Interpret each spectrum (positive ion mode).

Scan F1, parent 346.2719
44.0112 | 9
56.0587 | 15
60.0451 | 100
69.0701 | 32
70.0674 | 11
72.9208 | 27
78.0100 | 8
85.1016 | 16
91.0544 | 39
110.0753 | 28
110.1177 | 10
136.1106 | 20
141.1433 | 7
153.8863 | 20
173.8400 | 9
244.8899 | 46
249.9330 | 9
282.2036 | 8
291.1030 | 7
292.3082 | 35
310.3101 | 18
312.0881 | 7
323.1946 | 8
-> Ion formula C20H37NNaO2+; adduct and structure open. This ion alone may not settle the call. It comes off at 113 s.

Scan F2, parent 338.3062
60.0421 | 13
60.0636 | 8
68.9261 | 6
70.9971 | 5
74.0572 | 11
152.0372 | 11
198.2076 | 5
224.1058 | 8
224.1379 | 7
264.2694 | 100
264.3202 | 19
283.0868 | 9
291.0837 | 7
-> Tentative composition C21H40NO2+. Estimated probability 0.89. It comes off at 132 s.
Annotated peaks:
264.2694 = C18H34N+ (loss of C3H6O2)

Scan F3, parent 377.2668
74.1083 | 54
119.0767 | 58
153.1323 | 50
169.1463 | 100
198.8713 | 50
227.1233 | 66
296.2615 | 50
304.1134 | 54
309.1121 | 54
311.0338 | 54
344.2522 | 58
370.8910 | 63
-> Tentative composition C21H38NaO4+. This ion alone may not settle the call. It comes off at 139 s.

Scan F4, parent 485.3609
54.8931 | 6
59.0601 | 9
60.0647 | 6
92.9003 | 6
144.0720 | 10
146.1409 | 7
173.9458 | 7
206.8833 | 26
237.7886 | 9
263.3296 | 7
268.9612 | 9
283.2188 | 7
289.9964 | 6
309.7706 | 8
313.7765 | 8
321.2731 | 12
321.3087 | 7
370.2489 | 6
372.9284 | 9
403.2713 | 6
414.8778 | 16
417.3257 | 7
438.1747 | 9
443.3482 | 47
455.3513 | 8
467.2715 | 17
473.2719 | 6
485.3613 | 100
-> Precursor loses C2H2O to 443.3482. Low-mass fragments fit 59.0601 C2H7N2+. It comes off at 143 s.

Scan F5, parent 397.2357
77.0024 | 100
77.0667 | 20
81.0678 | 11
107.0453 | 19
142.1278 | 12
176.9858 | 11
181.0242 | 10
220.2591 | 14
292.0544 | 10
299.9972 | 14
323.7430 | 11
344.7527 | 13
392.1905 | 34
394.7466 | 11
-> Tentative composition C20H38KO5+. This ion alone may not settle the call. It comes off at 144 s.

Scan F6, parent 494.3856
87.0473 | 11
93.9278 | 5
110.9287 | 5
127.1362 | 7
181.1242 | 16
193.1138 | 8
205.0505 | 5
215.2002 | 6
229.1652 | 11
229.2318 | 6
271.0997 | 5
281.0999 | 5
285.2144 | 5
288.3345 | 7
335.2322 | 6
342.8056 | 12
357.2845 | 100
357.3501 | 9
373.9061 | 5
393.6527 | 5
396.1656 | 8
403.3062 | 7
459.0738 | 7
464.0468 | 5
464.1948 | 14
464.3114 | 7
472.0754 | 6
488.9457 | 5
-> Tentative composition C29H52NO5+. Estimated probability 0.55. It comes off at 146 s.
Annotated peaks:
357.3501 = C26H45+ (loss of C3H7NO5)
215.2002 = C13H27O2+

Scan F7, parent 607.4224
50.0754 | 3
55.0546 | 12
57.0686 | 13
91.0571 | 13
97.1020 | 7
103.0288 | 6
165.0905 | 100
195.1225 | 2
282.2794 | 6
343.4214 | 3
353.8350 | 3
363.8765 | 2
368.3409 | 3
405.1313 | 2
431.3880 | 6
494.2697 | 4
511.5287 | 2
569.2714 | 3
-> Low-mass fragments fit 97.1020 C7H13+, 55.0546 C4H7+. It comes off at 147 s.

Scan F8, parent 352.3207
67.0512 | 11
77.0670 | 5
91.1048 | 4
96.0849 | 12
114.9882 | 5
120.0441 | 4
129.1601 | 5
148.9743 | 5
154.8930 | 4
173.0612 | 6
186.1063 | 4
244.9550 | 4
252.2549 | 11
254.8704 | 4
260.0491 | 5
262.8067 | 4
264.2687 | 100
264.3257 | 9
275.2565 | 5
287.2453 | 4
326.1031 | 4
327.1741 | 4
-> Tentative composition C22H42NO2+. Estimated probability 0.71. It comes off at 147 s.
Annotated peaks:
264.2687 = C18H34N+ (loss of C4H8O2)

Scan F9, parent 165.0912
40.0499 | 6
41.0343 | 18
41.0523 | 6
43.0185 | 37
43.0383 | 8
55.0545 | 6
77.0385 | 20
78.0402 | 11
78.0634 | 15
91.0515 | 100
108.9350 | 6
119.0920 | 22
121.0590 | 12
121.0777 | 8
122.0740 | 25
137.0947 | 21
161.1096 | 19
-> Likely formula C10H12O2 ([M+H]+, ion C10H13O2+). Much of the strong signal is not assigned to this ion. It comes off at 165 s.

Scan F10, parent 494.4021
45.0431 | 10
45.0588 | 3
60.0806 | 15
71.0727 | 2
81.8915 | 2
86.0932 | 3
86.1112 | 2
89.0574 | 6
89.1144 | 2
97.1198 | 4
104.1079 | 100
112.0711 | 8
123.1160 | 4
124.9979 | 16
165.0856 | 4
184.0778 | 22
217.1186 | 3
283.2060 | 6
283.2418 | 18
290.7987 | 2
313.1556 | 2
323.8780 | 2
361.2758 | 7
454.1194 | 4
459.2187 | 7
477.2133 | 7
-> Low-mass fragments fit 104.1079 C5H14NO+, 60.0806 C3H10N+. Formula candidates: C33H52NO2+, score 0.25. It comes off at 170 s.

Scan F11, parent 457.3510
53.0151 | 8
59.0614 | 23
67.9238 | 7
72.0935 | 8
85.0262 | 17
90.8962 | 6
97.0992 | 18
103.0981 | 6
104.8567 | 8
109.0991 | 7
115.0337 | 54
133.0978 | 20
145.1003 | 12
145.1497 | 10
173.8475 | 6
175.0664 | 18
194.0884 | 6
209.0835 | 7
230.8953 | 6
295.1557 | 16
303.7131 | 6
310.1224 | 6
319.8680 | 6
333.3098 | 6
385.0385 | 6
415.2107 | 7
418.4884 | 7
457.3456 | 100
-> Low-mass fragments fit 145.1003 C11H13+, 103.0981 C3H11N4+. It comes off at 175 s.

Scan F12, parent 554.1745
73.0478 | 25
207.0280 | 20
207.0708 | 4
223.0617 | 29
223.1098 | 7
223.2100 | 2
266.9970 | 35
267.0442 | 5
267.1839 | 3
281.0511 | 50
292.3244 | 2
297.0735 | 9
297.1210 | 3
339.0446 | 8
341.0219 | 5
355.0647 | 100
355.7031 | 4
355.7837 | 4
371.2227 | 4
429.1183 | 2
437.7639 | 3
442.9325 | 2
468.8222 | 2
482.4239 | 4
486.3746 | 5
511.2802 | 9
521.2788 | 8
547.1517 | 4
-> Likely siloxane background ion. This scan alone may not settle the call. Estimated probability 0.93. It comes off at 175 s.

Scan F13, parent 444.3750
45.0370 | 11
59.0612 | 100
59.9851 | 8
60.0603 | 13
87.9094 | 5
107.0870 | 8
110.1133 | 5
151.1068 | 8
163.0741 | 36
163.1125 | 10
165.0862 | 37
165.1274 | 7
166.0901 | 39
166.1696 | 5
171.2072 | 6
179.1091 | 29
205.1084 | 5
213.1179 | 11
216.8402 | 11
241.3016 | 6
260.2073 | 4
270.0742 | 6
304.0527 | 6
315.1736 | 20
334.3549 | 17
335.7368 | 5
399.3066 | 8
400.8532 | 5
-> Low-mass fragments fit 165.1274 C11H17O+, 151.1068 C5H15N2O3+, 59.0612 C2H7N2+. It comes off at 176 s.

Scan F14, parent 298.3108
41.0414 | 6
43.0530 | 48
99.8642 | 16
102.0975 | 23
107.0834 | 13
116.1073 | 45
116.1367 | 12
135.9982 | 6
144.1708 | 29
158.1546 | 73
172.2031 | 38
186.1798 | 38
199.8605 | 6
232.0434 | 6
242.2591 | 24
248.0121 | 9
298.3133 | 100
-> Low-mass fragments fit 158.1546 C9H20NO+, 116.1073 C6H14NO+. It comes off at 180 s.

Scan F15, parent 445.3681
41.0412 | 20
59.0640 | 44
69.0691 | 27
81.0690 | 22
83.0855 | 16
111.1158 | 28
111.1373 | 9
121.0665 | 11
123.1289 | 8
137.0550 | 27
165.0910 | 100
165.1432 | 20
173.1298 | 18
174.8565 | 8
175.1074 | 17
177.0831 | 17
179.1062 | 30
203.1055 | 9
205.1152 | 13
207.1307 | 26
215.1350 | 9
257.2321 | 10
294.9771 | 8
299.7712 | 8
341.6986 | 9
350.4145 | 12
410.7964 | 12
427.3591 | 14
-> Ion formula C29H49O3+; adduct and structure open. It comes off at 181 s.

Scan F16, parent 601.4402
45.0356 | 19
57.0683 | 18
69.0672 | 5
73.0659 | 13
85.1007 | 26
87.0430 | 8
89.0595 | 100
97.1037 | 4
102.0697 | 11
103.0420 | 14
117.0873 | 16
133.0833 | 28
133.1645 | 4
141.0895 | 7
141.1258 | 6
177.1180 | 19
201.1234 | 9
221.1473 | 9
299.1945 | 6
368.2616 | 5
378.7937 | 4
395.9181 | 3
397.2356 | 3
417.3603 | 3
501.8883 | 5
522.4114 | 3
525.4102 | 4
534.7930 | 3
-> Low-mass fragments fit 89.0595 C4H9O2+, 87.0430 C4H7O2+, 85.1007 C6H13+. It comes off at 186 s.

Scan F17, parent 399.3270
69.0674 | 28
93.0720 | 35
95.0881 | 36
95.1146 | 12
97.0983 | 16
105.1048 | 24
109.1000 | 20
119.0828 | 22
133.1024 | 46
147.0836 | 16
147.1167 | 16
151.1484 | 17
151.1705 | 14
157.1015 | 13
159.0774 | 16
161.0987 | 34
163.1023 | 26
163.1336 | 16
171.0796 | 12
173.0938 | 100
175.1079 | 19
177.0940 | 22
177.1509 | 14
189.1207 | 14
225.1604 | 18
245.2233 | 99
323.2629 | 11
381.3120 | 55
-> Ion formula C27H43O2+; adduct and structure open. Much of the strong signal is not assigned to this ion. It comes off at 187 s.

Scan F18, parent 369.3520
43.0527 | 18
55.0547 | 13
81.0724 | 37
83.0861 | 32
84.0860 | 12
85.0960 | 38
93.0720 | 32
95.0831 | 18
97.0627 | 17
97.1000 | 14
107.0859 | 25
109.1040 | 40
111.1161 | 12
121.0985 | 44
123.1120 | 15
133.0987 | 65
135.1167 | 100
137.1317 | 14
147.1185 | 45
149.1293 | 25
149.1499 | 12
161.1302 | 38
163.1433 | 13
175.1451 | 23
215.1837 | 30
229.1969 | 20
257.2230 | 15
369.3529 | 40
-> Ion formula C27H45+; adduct and structure open. Much of the strong signal is not assigned to this ion. It comes off at 189 s.

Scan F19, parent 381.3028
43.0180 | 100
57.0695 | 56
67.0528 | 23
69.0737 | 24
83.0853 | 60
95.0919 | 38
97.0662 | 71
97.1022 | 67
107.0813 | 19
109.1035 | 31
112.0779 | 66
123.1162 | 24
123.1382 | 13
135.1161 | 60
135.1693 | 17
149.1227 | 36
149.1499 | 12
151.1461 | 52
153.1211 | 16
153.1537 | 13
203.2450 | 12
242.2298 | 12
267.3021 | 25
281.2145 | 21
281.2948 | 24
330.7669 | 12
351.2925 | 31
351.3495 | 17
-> Precursor loses CH2O to 351.2925. Low-mass fragments fit 135.1161 C10H15+, 123.1162 C9H15+, 83.0853 C6H11+, 57.0695 C4H9+, 43.0180 C2H3O+. It comes off at 190 s.

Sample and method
Species: Canis lupus familiaris
Study design: Primary metabolites were profiled in dog gastrointestinal tract contents from four sites: duodenum, ileum, colon and rectum. Samples came from six dogs euthanized for unrelated reasons.
Material: colon contents (pooled)
Method: LC-QTOF CSH column, positive mode, MS/MS
Study: Metabolomics Workbench ST000328 - GNPS - Primary metabolites at different points along dog gastrointestinal tract (CSH chromatography)
